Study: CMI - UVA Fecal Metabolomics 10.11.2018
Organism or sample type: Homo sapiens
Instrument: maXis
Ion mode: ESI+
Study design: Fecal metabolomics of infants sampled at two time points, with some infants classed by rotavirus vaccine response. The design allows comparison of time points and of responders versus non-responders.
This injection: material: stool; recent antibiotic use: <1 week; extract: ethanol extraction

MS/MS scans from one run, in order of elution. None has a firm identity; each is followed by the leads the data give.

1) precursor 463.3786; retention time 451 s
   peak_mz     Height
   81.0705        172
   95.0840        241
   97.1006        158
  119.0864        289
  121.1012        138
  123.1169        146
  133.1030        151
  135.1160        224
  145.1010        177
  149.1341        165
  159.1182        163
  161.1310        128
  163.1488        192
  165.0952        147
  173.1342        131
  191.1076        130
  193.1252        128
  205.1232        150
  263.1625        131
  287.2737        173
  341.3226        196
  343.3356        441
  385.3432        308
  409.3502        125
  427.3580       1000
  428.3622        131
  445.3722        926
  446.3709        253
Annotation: C29H51O4+; most likely C29H50O4 as [M+H]+. No structure assigned.

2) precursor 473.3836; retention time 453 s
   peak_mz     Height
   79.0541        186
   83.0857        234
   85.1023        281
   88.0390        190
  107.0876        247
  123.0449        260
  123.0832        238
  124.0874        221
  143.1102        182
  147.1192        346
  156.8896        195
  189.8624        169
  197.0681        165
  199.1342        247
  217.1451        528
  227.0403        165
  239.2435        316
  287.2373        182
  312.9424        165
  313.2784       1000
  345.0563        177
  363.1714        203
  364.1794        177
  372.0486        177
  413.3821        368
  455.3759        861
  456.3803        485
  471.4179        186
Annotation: Ion formula C27H53O6+; adduct and structure open. A better scan would help confirm this. Some main peaks are unassigned, so the spectrum may be mixed.

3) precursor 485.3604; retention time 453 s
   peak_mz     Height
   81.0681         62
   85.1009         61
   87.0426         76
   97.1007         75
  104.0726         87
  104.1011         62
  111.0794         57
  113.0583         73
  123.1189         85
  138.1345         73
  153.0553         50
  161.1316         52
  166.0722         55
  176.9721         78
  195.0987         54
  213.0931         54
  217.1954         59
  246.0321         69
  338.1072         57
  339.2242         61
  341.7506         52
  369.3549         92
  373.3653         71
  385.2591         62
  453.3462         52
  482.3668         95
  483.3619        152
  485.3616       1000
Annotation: Ion formula C29H50NaO4+; adduct and structure open. This ion alone may not settle the call.

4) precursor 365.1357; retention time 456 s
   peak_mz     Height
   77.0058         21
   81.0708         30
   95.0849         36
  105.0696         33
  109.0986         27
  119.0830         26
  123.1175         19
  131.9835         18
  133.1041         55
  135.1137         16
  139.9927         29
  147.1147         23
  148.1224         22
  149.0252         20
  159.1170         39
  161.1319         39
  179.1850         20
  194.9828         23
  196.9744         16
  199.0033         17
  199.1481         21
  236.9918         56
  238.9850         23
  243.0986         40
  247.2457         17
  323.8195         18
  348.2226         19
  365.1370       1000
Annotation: Ion formula probably C20H22NaO5+. A better scan would help confirm this.

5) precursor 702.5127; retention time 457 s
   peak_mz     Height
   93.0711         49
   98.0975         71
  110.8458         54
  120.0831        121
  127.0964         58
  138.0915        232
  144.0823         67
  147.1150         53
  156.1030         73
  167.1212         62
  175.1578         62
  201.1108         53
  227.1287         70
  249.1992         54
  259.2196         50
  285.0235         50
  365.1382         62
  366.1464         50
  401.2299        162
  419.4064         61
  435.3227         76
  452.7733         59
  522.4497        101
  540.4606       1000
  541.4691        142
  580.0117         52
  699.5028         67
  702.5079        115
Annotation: Losses from the precursor: C6H10O5 to 540.4606, C6H12O6 to 522.4497. Fragments with one fitting formula: 138.0915 C8H12NO+.

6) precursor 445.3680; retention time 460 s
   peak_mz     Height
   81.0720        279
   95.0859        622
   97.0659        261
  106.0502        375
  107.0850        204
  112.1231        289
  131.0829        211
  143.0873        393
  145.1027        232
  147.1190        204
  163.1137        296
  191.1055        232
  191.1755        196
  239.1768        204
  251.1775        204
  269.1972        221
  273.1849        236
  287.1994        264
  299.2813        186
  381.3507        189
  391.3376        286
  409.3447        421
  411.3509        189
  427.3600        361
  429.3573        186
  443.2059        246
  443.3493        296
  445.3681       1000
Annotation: Ion formula C29H49O3+; adduct and structure open. Some main peaks are unassigned, so the spectrum may be mixed.

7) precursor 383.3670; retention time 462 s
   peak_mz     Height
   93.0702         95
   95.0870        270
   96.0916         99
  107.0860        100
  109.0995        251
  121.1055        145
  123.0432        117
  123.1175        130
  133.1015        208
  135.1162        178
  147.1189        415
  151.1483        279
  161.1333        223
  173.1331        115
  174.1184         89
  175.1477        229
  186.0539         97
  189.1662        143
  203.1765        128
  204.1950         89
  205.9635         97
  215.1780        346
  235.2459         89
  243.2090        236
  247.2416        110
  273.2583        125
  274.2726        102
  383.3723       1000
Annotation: Fragments with one fitting formula: 173.1331 C13H17+, 151.1483 C11H19+, 133.1015 C10H13+, 123.1175 C9H15+, 107.0860 C8H11+, 93.0702 C7H9+.

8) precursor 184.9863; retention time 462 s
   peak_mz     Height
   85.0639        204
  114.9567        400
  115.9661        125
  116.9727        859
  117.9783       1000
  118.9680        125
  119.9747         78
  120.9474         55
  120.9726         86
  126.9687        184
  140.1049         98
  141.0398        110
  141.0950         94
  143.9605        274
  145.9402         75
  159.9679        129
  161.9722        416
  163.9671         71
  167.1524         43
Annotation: Reads as inorganic or metal-containing ion.

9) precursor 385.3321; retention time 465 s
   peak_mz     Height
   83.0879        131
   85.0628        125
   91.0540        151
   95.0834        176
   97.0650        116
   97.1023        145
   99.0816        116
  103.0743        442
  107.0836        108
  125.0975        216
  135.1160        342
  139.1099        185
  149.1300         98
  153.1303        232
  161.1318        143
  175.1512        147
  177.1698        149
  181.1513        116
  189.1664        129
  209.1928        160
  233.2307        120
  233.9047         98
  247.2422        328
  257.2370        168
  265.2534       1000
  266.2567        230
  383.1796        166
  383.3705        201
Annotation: A weak lead: MG 20:1, C23H44O4, [M+H]+. Some main peaks are unassigned, so the spectrum may be mixed.

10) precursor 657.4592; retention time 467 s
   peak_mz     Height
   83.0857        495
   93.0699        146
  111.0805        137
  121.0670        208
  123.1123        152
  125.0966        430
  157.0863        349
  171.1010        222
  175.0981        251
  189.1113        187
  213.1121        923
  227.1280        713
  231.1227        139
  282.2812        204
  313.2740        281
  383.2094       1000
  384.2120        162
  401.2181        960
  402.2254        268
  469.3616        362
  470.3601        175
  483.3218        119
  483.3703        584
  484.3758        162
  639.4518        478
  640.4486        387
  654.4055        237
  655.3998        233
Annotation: Ion formula C36H65O10+; adduct and structure open. Class: Glycerolipids. A better scan would help confirm this.
Fragment ions: 83.0857 = C6H11+; 93.0699 = C7H9+; 111.0805 = C7H11O+; 125.0966 = C8H13O+; 157.0863 = C8H13O3+; 171.1010 = C9H15O3+; 213.1121 = C11H17O4+; 227.1280 = C12H19O4+; 231.1227 = C11H19O5+; 313.2740 = C19H37O3+; 401.2181 = C20H33O8+; 402.2254 = C20H34O8+•; 483.3703 = C28H51O6+ (loss of C8H14O4)

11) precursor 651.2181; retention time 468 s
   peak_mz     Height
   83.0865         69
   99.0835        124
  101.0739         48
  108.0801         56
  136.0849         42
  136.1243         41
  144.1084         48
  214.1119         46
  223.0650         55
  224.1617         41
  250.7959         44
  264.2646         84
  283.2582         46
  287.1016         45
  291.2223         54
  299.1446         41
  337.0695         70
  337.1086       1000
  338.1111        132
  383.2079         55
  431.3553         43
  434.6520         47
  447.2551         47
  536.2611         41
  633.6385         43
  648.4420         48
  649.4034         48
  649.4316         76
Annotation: Ion formula probably C36H36NaO10+. A better scan would help confirm this.
Fragment ions: 83.0865 = C6H11+; 299.1446 = C22H19O+; 337.0695 = C17H14NaO6+; 337.1086 = C20H17O5+

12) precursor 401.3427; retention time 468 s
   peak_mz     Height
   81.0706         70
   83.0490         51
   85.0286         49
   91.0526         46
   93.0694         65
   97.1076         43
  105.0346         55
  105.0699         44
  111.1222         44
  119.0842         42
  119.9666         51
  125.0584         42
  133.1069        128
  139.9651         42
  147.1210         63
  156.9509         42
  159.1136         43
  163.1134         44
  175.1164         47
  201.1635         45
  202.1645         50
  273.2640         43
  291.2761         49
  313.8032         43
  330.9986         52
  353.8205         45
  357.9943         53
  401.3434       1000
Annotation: Ion formula probably C27H45O2+.

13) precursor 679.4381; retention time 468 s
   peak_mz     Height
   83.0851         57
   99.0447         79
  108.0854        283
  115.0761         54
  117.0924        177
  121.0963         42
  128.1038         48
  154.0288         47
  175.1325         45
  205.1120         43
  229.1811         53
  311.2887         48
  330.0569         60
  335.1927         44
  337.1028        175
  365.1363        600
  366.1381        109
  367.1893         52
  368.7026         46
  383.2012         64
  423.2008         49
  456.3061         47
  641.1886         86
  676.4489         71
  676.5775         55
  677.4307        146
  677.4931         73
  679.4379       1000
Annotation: Ion formula probably C36H64NaO10+. This ion alone may not settle the call.

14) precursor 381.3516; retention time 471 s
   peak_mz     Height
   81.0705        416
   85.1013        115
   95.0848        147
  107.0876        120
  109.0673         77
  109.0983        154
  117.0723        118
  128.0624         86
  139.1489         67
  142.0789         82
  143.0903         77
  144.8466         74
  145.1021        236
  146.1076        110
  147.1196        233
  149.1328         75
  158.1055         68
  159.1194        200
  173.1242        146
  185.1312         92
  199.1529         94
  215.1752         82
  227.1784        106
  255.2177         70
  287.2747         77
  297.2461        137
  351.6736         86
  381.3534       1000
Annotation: Ion formula probably C28H45+. A better scan would help confirm this.

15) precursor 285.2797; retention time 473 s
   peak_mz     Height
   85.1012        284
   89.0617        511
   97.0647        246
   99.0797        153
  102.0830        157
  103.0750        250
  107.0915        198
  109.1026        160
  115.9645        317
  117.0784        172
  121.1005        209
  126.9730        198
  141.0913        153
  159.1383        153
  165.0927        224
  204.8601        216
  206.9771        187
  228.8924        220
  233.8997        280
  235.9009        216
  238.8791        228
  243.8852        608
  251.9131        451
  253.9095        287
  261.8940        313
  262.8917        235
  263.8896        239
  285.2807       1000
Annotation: Ion formula probably C18H37O2+. A better scan would help confirm this. Some main peaks are unassigned, so the spectrum may be mixed.

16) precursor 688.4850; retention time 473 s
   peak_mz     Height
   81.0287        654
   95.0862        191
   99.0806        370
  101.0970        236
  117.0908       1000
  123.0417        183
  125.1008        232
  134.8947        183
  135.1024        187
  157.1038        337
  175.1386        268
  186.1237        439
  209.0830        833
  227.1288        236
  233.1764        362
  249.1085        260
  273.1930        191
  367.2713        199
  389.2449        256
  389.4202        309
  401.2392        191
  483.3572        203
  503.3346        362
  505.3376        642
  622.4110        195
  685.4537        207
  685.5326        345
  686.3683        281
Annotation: Ion formula probably C33H70NO13+. This spectrum alone may not be enough to confirm it.

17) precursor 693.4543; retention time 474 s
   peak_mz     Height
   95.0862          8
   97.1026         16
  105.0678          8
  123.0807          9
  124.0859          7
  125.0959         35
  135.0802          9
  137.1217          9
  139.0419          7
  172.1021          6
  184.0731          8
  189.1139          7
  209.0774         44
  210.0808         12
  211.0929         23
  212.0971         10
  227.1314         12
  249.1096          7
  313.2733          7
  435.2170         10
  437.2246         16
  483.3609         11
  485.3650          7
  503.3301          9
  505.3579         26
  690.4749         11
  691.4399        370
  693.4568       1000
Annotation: Ion formula C37H66NaO10+; adduct and structure open. This ion alone may not settle the call.

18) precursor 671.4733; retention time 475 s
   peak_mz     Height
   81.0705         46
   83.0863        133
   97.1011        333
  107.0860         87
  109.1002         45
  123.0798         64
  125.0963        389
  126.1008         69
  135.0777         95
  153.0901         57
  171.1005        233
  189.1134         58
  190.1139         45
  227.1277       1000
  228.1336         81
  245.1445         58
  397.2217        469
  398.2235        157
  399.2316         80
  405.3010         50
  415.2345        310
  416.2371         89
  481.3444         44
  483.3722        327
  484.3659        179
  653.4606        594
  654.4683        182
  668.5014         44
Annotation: Ion formula probably C37H67O10+.
Fragment ions: 81.0705 = C6H9+; 83.0863 = C6H11+; 97.1011 = C7H13+; 107.0860 = C8H11+; 123.0798 = C8H11O+; 125.0963 = C8H13O+; 227.1277 = C12H19O4+; 397.2217 = C21H33O7+; 405.3010 = C25H41O4+; 415.2345 = C21H35O8+; 653.4606 = C37H65O9+ (loss of H2O)

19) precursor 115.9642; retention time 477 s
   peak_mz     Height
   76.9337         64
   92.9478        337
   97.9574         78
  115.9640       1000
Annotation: Reads as inorganic or metal-containing ion.
